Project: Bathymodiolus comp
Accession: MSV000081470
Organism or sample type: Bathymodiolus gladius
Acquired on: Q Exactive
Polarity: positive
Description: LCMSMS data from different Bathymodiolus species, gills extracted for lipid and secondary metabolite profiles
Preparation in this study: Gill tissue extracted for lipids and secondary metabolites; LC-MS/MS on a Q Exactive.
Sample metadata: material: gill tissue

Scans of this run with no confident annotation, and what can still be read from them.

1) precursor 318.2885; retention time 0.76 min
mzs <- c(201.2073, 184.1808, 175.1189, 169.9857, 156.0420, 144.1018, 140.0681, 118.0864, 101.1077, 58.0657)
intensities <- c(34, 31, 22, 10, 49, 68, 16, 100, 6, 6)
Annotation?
Small ions: 118.0864 C5H12NO2+, 101.1077 C5H13N2+, 58.0657 C3H8N+.

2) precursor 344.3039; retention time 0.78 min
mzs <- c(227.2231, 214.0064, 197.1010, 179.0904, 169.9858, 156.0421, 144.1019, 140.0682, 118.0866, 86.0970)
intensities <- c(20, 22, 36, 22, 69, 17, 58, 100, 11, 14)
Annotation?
Small ions: 144.1019 C7H14NO2+, 118.0866 C5H12NO2+, 86.0970 C5H12N+.

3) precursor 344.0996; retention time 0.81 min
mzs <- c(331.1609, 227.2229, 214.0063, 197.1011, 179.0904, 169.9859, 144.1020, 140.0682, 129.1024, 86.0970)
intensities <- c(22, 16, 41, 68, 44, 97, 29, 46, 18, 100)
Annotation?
Small ions: 144.1020 C7H14NO2+, 129.1024 C6H13N2O+, 86.0970 C5H12N+.

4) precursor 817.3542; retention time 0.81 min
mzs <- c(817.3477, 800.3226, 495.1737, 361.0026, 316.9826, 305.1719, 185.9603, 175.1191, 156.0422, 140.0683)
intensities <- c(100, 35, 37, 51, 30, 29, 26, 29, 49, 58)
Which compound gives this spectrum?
Not annotated.

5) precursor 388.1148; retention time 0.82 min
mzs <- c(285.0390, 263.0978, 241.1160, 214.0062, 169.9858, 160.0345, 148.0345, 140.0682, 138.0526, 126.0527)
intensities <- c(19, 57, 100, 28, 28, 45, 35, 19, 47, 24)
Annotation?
Unassigned.

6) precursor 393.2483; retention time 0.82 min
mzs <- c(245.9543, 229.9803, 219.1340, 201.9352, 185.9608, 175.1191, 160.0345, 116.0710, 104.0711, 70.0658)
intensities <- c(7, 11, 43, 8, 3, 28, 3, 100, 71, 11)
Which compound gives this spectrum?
Small ions: 116.0710 C5H10NO2+, 104.0711 C4H10NO2+, 70.0658 C4H8N+.

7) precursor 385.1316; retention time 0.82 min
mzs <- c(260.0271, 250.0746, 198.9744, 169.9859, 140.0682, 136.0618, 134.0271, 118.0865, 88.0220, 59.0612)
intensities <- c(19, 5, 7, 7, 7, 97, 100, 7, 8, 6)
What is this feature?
Small ions: 136.0618 C5H6N5+, 118.0865 C5H12NO2+.

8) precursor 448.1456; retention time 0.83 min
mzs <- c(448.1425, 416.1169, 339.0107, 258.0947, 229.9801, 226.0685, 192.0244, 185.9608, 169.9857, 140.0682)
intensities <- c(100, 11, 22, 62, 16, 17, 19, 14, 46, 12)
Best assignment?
Unassigned.

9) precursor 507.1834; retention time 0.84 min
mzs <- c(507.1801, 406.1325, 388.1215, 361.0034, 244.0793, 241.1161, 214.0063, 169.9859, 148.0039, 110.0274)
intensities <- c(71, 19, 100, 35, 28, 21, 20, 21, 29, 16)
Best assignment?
Unassigned.

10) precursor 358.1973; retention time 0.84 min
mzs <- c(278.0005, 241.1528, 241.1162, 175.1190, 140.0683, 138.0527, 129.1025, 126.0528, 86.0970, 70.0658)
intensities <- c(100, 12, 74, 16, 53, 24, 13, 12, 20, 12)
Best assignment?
Best ion formula, uncertain: C16H28N3O6+.

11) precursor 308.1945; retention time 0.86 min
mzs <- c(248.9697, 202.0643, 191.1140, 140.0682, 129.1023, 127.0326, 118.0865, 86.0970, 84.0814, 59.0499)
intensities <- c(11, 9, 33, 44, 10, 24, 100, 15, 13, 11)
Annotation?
Small ions: 118.0865 C5H12NO2+, 86.0970 C5H12N+, 84.0814 C5H10N+.

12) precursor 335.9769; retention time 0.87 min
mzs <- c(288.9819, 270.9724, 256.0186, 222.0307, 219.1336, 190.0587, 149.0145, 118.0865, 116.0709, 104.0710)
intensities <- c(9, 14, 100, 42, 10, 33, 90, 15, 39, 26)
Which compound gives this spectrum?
Small ions: 118.0865 C5H12NO2+, 116.0709 C5H10NO2+, 104.0710 C4H10NO2+.

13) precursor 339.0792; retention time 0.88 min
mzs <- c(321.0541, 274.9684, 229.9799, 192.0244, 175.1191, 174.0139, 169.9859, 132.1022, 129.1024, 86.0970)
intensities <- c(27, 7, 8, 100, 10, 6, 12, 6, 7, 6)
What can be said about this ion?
Best ion formula, uncertain: C10H19N4O5S2+. This ion alone may not settle the call.

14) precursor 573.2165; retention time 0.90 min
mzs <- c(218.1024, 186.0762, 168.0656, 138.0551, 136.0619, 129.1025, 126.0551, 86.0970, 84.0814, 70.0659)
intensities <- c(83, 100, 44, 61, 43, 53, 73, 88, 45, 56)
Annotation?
Small ions: 138.0551 C7H8NO2+, 126.0551 C6H8NO2+, 86.0970 C5H12N+.

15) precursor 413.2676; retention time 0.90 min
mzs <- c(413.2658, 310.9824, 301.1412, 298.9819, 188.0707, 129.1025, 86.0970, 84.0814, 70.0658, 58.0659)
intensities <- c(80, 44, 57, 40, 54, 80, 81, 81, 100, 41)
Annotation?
Ranked ion formulas (unconfirmed): C18H41N2O6S+ 0.18. Small ions: 86.0970 C5H12N+, 84.0814 C5H10N+, 70.0658 C4H8N+.

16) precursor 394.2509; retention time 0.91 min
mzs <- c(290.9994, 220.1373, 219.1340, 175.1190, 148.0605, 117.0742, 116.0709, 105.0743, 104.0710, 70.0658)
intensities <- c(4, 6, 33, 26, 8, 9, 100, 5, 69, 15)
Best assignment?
Small ions: 116.0709 C5H10NO2+, 104.0710 C4H10NO2+, 70.0658 C4H8N+.

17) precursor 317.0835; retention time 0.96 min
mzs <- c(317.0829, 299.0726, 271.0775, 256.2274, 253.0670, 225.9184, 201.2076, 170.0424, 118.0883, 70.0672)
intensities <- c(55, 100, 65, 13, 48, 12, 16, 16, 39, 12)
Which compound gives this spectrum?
Not annotated.

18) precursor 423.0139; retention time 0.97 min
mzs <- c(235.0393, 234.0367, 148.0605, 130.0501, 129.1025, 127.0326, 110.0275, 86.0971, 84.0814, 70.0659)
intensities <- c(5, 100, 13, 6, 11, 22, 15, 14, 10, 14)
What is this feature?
Small ions: 129.1025 C6H13N2O+, 86.0971 C5H12N+, 84.0814 C5H10N+.

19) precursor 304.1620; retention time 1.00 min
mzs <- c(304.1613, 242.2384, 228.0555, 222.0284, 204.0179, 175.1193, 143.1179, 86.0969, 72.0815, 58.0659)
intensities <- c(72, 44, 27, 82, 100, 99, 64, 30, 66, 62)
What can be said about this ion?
C11H22N5O5+; most likely C11H21N5O5 as [M+H]+. No structure assigned. A better scan would help confirm this.
Ranked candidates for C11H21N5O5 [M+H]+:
  gamma-Glutamylarginine, N=C(N)NCCCC(NC(=O)CCC(N)C(=O)O)C(=O)O: 32%
  other: 68%

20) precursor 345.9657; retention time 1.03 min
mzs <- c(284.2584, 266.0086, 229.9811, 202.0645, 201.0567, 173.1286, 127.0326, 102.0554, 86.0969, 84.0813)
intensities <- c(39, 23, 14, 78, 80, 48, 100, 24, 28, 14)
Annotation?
Precursor loses SO3 to 266.0086. Small ions: 102.0554 C4H8NO2+, 86.0969 C5H12N+, 84.0813 C5H10N+.

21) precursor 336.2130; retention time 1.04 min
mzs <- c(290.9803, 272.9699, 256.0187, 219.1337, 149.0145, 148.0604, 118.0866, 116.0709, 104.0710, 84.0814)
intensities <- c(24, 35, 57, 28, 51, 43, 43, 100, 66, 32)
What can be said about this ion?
Small ions: 118.0866 C5H12NO2+, 116.0709 C5H10NO2+, 104.0710 C4H10NO2+.

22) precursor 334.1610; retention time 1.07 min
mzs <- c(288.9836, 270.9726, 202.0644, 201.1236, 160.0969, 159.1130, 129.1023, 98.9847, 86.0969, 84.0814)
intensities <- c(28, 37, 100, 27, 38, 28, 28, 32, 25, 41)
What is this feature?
C13H24N3O7+; most likely C13H23N3O7 as [M+H]+. No structure assigned. A better scan would help confirm this.

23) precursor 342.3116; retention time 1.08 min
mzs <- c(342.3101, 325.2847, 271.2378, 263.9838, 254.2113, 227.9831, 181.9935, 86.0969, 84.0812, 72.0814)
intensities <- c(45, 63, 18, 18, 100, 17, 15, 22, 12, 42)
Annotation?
C19H40N3O2+; most likely C19H39N3O2 as [M+H]+. No structure assigned.

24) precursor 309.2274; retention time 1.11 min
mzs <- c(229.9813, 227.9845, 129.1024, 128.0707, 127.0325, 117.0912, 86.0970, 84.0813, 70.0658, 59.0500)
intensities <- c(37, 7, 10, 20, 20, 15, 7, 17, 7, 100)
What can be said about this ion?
Small ions: 128.0707 C6H10NO2+, 117.0912 C6H13O2+, 84.0813 C5H10N+.

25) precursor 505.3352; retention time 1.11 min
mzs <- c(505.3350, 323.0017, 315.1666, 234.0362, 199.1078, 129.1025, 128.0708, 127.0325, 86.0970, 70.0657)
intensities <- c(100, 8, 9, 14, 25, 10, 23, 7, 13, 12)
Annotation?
Small ions: 128.0708 C6H10NO2+, 86.0970 C5H12N+, 70.0657 C4H8N+.

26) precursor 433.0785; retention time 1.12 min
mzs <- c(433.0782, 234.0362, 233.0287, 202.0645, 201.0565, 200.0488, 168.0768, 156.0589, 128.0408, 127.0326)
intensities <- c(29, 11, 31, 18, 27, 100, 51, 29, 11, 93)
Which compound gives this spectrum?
C14H21N6O4S3+; most likely C14H20N6O4S3 as [M+H]+. No structure assigned.
Ranked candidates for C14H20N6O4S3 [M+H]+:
  Cn1cnc(SSSc2ncn(C)c2CC(N)C(=O)O)c1CC(N)C(=O)O (in silico): 19%
  other: 81%

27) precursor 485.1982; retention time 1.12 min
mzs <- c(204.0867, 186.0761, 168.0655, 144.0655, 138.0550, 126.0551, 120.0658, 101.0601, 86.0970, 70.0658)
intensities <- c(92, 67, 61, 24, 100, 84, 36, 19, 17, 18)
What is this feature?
Small ions: 138.0550 C7H8NO2+, 126.0551 C6H8NO2+, 120.0658 C4H10NO3+.

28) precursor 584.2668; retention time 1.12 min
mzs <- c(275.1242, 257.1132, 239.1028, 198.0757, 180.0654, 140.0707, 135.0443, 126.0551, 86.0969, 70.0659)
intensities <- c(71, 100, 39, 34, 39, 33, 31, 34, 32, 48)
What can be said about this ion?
Small ions: 140.0707 C7H10NO2+, 126.0551 C6H8NO2+, 86.0969 C5H12N+.

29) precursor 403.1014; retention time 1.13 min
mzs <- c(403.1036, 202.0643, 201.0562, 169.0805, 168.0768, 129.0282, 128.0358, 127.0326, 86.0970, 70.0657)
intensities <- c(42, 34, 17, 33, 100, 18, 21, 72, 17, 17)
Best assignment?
Small ions: 168.0768 C7H10N3O2+, 86.0970 C5H12N+, 70.0657 C4H8N+.

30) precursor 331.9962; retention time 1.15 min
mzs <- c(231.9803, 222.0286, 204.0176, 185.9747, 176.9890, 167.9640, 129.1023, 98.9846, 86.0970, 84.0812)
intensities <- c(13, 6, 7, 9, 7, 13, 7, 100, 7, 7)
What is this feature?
Ranked ion formulas (unconfirmed): C9H12NNaO7PS+ 0.23. Small ions: 129.1023 C6H13N2O+, 86.0970 C5H12N+, 84.0812 C5H10N+.

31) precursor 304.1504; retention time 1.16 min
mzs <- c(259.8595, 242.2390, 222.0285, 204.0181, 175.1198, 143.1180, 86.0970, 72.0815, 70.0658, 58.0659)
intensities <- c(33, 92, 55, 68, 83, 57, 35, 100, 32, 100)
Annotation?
Best ion formula, uncertain: C12H22N3O6+. A better scan would help confirm this.

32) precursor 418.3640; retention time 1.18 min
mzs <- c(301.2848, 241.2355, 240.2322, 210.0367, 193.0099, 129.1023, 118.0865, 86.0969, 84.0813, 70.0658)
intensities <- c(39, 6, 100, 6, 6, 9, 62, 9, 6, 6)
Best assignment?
Small ions: 129.1023 C6H13N2O+, 118.0865 C5H12NO2+, 86.0969 C5H12N+.

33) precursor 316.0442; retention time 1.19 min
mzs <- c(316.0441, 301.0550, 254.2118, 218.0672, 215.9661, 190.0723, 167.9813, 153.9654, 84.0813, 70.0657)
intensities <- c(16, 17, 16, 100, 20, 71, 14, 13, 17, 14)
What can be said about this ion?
Precursor loses H3PO4 to 218.0672. Small ions: 84.0813 C5H10N+, 70.0657 C4H8N+.

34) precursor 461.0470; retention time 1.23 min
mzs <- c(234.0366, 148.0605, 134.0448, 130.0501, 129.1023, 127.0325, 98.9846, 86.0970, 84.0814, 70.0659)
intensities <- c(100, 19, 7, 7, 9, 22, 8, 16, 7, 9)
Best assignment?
Small ions: 129.1023 C6H13N2O+, 86.0970 C5H12N+, 84.0814 C5H10N+.
